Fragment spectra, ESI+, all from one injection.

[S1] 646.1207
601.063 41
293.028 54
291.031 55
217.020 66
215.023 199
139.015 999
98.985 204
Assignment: Formula candidates: C16H34NNaO22P+ (score 0.09, explains 100%). tR 393 s.

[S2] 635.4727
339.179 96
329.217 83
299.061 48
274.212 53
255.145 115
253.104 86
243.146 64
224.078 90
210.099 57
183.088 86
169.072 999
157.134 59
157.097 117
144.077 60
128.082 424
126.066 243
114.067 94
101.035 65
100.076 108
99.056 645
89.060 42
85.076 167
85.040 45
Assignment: Low-mass fragments fit 157.134 C8H17N2O+, 157.097 C7H13N2O2+, 144.077 C5H10N3O2+, 128.082 C5H10N3O+, 126.066 C5H8N3O+, 101.035 C3H5N2O2+, 100.076 C5H10NO+, 99.056 C4H7N2O+, 85.076 C4H9N2+. tR 431 s.

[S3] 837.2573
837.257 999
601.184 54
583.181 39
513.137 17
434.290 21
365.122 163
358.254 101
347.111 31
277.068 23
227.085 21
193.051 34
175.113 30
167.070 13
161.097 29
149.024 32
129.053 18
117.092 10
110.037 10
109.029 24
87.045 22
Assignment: Ion C40H46NaO18+, likely [M+Na]+ of C40H46O18; structure open. This ion alone may not settle the call. tR 373 s.
Fragment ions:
  87.045 C4H7O2+
  109.029 C6H5O2+
  117.092 C6H13O2+
  129.053 C4H10NaO3+
  149.024 C8H5O3+
  161.097 C11H13O+
  167.070 C9H11O3+
  175.113 C12H15O+
  193.051 C10H9O4+
  227.085 C18H11+
  277.068 C12H14NaO6+
  601.184 C37H29O8+
  837.257 C40H46NaO18+ (precursor)

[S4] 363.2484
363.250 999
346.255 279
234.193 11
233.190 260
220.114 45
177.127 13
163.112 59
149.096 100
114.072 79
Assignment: Ion formula probably C20H36NaO4+. This ion alone may not settle the call. tR 384 s.
Fragment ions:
  149.096 C10H13O+
  163.112 C11H15O+
  177.127 C12H17O+ (loss of C8H19NaO3)
  233.190 C16H25O+ (loss of C4H11NaO3)
  363.250 C20H36NaO4+ (precursor)

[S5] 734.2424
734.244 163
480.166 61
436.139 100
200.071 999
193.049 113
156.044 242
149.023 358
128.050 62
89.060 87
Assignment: Low-mass fragments fit 128.050 C9H6N+, 89.060 C4H9O2+. tR 376 s.

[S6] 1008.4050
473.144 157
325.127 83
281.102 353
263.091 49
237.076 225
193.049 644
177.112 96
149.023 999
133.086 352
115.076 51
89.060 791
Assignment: Low-mass fragments fit 133.086 C6H13O3+, 115.076 C6H11O2+, 89.060 C4H9O2+. tR 364 s.

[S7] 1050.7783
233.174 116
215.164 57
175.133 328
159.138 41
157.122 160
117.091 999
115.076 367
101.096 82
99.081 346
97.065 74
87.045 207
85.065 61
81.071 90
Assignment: Low-mass fragments fit 117.091 C6H13O2+, 115.076 C6H11O2+, 101.096 C6H13O+, 99.081 C6H11O+, 97.065 C6H9O+, 87.045 C4H7O2+, 85.065 C5H9O+, 81.071 C6H9+. tR 419 s.

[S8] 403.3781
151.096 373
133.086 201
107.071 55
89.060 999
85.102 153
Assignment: [M+H]+ of C24H50O4; a weak lead is 2-[2-(2-octadecoxyethoxy)ethoxy]ethanol, CCCCCCCCCCCCCCCCCCOCCOCCOCCO or something close to it. Class: Organooxygen compounds. tR 510 s.
Chance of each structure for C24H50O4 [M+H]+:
  2-[2-(2-octadecoxyethoxy)ethoxy]ethanol, CCCCCCCCCCCCCCCCCCOCCOCCOCCO (59%)
  CC(C)CCCCCCCCCCCCCCCOCCOCCOCCO (in silico) (4%)
  other (37%)
Fragment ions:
  85.102 C6H13+
  107.071 C4H11O3+
  151.096 C6H15O4+

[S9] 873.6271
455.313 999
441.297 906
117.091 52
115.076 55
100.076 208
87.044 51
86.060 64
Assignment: Low-mass fragments fit 115.076 C6H11O2+, 100.076 C5H10NO+, 87.044 C4H7O2+, 86.060 C4H8NO+. tR 521 s.

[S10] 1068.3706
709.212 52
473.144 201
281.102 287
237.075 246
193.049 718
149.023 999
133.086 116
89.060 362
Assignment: Ion C52H62NO23+, likely [M+NH4]+ of C52H58O23; structure open. tR 379 s.
Chance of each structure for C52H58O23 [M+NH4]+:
  Cochphthester G, O=C(OCCOCCO)c1ccccc1C(=O)OCCOCCOC(=O)c1ccccc1C(=O)OCCOCCOC(=O)c1ccccc1C(=O)OCCOCCOC(=O)c1ccccc1C(=O)OCCOCCO (14%)
  O=C(OCCO)c1ccccc1C(=O)OCCOCCOC(=O)c1ccccc1C(=O)OCCOCCOC(=O)c1ccccc1C(=O)OCCOCCOC(=O)c1ccccc1C(=O)OCCOCCOCCO (in silico) (4%)
  other (82%)
Fragment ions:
  89.060 C4H9O2+
  133.086 C6H13O3+
  149.023 C8H5O3+
  193.049 C10H9O4+
  237.075 C12H13O5+
  281.102 C14H17O6+
  473.144 C24H25O10+
  709.212 C36H37O15+

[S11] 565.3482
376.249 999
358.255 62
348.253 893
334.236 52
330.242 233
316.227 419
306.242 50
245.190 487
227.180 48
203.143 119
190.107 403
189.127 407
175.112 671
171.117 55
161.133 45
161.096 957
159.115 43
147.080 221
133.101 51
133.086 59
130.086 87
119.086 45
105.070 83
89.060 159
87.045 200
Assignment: Low-mass fragments fit 171.117 C13H15+, 133.101 C10H13+, 133.086 C6H13O3+, 130.086 C6H12NO2+, 105.070 C8H9+, 89.060 C4H9O2+, 87.045 C4H7O2+. Formula candidates: C30H49N2O8+ (score 0.46, explains 98%). tR 408 s.

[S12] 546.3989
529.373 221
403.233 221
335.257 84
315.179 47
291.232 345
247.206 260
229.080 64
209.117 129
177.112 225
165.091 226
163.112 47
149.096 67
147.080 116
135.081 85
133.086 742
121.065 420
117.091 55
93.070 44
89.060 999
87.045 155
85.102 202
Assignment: [M+NH4]+ of C29H52O8; a weak lead is CCCCCCCCCc1ccc(OCCOCCOCCOCCOCCOCCOCCO)cc1 or something close to it. Class: Benzene and substituted derivatives. tR 414 s.
Chance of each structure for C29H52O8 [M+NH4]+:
  CCCCCCCCCc1ccc(OCCOCCOCCOCCOCCOCCOCCO)cc1 (22%)
  CCCCCCC(C)(C)c1ccc(OCCOCCOCCOCCOCCOCCOCCO)cc1 (18%)
  other (60%)
Fragment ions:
  85.102 C6H13+
  87.045 C4H7O2+
  93.070 C7H9+
  117.091 C6H13O2+
  121.065 C8H9O+
  135.081 C9H11O+
  147.080 C10H11O+
  149.096 C10H13O+
  163.112 C11H15O+
  165.091 C10H13O2+
  209.117 C12H17O3+
  247.206 C17H27O+
  291.232 C19H31O2+
  403.233 C20H35O8+ (loss of C9H21N)
  529.373 C29H53O8+ (loss of NH3)

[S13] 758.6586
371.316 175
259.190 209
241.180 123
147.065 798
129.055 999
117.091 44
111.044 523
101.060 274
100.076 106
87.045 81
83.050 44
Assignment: Low-mass fragments fit 129.055 C6H9O3+, 111.044 C6H7O2+, 101.060 C5H9O2+, 100.076 C5H10NO+, 87.045 C4H7O2+. tR 477 s.

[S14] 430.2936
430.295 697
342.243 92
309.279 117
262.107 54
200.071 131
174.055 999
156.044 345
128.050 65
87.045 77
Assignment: Formula candidates: C26H40NO4+ (score 0.55, explains 97%). If right, neutral C26H39NO4, [M+H]+. Assuming C26H40NO4+: fragment formulas: 342.243 C22H32NO2+, 309.279 C20H37O2+, 262.107 C14H16NO4+, 200.071 C12H10NO2+, 174.055 C10H8NO2+, 156.044 C10H6NO+, 128.050 C9H6N+, 87.045 C4H7O2+. tR 462 s.

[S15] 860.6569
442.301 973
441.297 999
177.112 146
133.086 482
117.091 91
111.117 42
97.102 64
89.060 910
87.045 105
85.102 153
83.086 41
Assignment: Low-mass fragments fit 133.086 C6H13O3+, 117.091 C6H13O2+, 97.102 C7H13+, 89.060 C4H9O2+, 87.045 C4H7O2+, 85.102 C6H13+. tR 497 s.

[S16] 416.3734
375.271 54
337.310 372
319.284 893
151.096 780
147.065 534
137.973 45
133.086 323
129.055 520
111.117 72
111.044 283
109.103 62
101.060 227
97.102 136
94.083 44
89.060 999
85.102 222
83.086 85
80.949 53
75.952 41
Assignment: Ion formula probably C24H50NO4+. tR 476 s.
Fragment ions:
  83.086 C6H11+
  85.102 C6H13+
  97.102 C7H13+
  101.060 C5H9O2+
  111.044 C6H7O2+
  111.117 C8H15+
  129.055 C6H9O3+
  147.065 C6H11O4+
  151.096 C6H15O4+
  319.284 C18H39O4+ (loss of C6H11N)
  337.310 C22H41O2+ (loss of C2H9NO2)

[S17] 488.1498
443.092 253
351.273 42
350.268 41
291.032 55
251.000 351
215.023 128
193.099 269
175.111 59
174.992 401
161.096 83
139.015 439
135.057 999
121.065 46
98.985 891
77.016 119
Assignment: Neutral losses: C2H7N to 443.092. Formula candidates: C15H32NNaO13P+ (score 0.09, explains 88%). tR 396 s.

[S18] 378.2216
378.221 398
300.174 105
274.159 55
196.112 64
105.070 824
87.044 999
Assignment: Ion C28H28N+, likely [M+H]+ of C28H27N; structure open. tR 434 s.

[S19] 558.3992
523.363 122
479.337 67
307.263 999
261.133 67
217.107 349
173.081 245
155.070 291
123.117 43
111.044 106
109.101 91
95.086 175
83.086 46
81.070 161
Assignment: Ion formula probably C30H56NO8+. tR 437 s.
Fragment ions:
  81.070 C6H9+
  83.086 C6H11+
  95.086 C7H11+
  109.101 C8H13+
  111.044 C6H7O2+
  123.117 C9H15+
  155.070 C8H11O3+
  173.081 C8H13O4+
  217.107 C10H17O5+
  261.133 C12H21O6+
  307.263 C20H35O2+
  479.337 C28H47O6+ (loss of C2H9NO2)
  523.363 C30H51O7+ (loss of H2O + NH3)

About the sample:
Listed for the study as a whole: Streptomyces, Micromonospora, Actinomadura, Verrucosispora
MS platform: Q Exactive
Sample metadata: method: Q Exactive, C18, positive mode; strain: PTE-002; time: 7 days; extract: ethyl acetate; material: bacterial culture crude extract; medium: medium A1
Data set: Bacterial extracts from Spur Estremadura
